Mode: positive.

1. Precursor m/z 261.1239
**over 70%** 86.035	120.055
**30 to 70%** 58.045	68.027	170.044
**10 to 30%** 69.035 [C4H5O+]	91.030 [C5H3N2+]	98.024 [C4H4NO2+]	99.028	103.028	131.020	147.064	148.084	219.059
**up to 10%** 67.995	93.048	96.042	97.024	106.047	126.019 [C5H4NO3+]	152.089	153.048	158.063	171.047	176.965	205.945
Likely formula C14H16N2O3 ([M+H]+, ion C14H17N2O3+). A better scan would help confirm this. Eluted at 1.1 min.
Structure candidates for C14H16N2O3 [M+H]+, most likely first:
- cyclo(tyrosyl-prolyl), O=C1NC(Cc2ccc(O)cc2)C(=O)N2CCCC12 46%
- other 54%

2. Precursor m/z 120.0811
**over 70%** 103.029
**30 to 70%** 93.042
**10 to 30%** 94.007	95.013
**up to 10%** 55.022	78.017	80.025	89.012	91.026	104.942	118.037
Ion formula probably C8H10N+. A better scan would help confirm this. Eluted at 1.1 min.

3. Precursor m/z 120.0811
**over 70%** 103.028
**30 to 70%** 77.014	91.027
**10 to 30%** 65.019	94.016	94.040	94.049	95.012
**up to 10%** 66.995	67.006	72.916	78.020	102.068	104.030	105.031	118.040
Ion formula probably C8H10N+. Much of the strong signal is not assigned to this ion. Eluted at 1.1 min.

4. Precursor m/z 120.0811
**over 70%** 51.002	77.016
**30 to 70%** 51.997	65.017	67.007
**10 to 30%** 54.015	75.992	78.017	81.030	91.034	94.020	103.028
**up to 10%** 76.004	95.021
Ion formula probably C8H10N+. A better scan would help confirm this. Much of the strong signal is not assigned to this ion. Eluted at 1.1 min.

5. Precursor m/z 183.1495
**over 70%** 70.064 [C4H8N+]	138.128 [C9H16N+]
**30 to 70%** 110.057
**10 to 30%** 71.084 [C5H11+]	72.079 [C4H10N+]	86.094
**up to 10%** 109.044	109.086	127.092	140.100	142.061	155.050	155.152	168.060	169.075
Likely formula C10H18N2O ([M+H]+, ion C10H19N2O+). A better scan would help confirm this. Eluted at 1.2 min.

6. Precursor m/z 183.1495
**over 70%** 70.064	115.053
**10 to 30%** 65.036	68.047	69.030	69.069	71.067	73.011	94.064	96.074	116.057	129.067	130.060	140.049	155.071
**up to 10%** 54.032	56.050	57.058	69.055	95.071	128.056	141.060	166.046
The ion is C10H19N2O+. A better scan would help confirm this. Much of the strong signal is not assigned to this ion. Eluted at 1.2 min.

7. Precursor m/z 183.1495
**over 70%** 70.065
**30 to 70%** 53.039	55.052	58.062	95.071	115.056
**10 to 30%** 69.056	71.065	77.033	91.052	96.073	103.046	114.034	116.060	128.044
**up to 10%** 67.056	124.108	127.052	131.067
The ion is C10H19N2O+. A better scan would help confirm this. Much of the strong signal is not assigned to this ion. Eluted at 1.2 min.

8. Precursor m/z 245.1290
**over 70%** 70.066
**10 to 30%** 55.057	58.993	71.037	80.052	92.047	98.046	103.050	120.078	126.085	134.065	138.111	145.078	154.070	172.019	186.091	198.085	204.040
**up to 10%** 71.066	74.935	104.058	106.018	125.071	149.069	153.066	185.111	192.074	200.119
Tentatively cyclo(L-Phe-D-Pro), O=C1NC(Cc2ccccc2)C(=O)N2CCCC12 or a related isomer (C14H16N2O2, [M+H]+). Much of the strong signal is not assigned to this ion. Eluted at 1.2 min.

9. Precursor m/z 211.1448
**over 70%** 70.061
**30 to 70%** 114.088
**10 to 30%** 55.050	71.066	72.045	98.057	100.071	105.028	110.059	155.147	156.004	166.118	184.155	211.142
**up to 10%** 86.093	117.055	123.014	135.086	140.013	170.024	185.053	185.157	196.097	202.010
Ion formula probably C11H19N2O2+. Much of the strong signal is not assigned to this ion. Eluted at 1.3 min.

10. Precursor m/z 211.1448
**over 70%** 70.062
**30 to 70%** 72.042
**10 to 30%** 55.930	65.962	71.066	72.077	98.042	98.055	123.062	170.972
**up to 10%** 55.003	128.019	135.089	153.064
Ion formula probably C11H19N2O2+. Much of the strong signal is not assigned to this ion. Eluted at 1.3 min.

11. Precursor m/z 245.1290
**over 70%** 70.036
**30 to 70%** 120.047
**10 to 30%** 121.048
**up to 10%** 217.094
Ion formula probably C14H17N2O2+. A better scan would help confirm this. Eluted at 1.3 min.

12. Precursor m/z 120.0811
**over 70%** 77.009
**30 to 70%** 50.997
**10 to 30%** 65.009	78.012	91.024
Ion formula probably C8H10N+. A better scan would help confirm this. Much of the strong signal is not assigned to this ion. Eluted at 1.3 min.

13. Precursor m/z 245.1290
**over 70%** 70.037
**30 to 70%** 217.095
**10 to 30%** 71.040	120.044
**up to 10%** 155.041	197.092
The ion is C14H17N2O2+. A better scan would help confirm this. Eluted at 1.3 min.

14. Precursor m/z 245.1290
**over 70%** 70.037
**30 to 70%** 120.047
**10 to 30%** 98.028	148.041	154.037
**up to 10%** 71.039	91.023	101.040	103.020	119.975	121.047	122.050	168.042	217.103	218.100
Ion formula probably C14H17N2O2+. A better scan would help confirm this. Much of the strong signal is not assigned to this ion. Eluted at 1.3 min.

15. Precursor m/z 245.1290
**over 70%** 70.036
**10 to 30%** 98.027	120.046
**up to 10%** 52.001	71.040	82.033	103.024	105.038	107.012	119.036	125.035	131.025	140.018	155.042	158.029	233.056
Ion formula probably C14H17N2O2+. A better scan would help confirm this. Much of the strong signal is not assigned to this ion. Eluted at 1.3 min.

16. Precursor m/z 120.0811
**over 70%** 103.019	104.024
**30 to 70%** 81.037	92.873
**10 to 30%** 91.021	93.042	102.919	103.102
Ion formula probably C8H10N+. A better scan would help confirm this. Eluted at 1.3 min.

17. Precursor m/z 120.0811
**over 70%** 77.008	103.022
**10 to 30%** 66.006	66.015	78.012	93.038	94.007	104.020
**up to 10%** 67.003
Ion formula probably C8H10N+. May be an in-source fragment. Much of the strong signal is not assigned to this ion. Eluted at 1.3 min.

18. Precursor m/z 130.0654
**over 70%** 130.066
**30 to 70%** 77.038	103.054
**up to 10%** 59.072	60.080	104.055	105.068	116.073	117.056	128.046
Losses from the precursor: HCN to 103.054. Ranked ion formulas (unconfirmed): C9H8N+ (47% of fragment height). Assuming C9H8N+: peaks explained: 103.054 C8H7+, 77.038 C6H5+. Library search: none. Eluted at 1.3 min.

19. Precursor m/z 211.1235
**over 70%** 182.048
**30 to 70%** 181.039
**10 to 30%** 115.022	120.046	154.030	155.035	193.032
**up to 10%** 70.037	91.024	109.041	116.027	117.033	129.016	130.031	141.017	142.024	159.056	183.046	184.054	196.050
Ion formula probably C14H15N2+. A better scan would help confirm this. Much of the strong signal is not assigned to this ion. Eluted at 1.4 min.

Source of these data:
Organism: Antarctic bacteria
MS platform: Agilent QTOF
Preparation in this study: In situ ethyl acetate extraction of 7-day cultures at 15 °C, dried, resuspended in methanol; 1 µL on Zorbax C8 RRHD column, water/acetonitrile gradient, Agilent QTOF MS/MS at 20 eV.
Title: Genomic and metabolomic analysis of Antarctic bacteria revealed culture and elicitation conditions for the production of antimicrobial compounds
